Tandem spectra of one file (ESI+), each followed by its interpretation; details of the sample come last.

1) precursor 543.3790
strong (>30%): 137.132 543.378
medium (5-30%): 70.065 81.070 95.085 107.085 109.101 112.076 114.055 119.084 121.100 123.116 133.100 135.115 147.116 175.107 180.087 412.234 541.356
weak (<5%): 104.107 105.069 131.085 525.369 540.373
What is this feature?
Tentative formulas, best first: C32H51N2O5+, score 0.73. Top candidate: [M+H]+ of C32H50N2O5. Neutral losses: H2O to 525.369. Low-mass fragments fit 95.085 C7H11+, 81.070 C6H9+, 70.065 C4H8N+. Eluted at 827 s.

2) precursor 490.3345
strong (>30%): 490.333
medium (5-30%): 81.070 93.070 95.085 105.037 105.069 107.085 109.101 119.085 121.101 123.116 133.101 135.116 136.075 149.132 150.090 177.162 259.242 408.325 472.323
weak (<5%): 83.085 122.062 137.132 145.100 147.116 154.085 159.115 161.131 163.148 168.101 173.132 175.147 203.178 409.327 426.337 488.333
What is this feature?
Best ion formula, uncertain: C29H48NO3S+. Eluted at 824 s.

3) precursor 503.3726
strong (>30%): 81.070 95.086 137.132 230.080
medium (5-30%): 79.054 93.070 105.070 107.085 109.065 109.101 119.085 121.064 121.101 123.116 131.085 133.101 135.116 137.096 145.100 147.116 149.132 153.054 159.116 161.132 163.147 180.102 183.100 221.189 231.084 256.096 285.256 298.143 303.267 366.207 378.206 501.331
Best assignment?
Best ion formula, uncertain: C31H51O5+. This ion alone may not settle the call. Eluted at 830 s.

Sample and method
Sample origin: Tethya (sponge)
Study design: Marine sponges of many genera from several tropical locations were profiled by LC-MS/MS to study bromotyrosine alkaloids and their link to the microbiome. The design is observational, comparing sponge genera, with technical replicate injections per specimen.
Sample: material: frozen sponge tissue; method: C18 reversed phase, positive ESI, Bruker ImpactII Qq-TOF; setting: Solomon Islands; extract: dichloromethane-methanol (1:1)
Data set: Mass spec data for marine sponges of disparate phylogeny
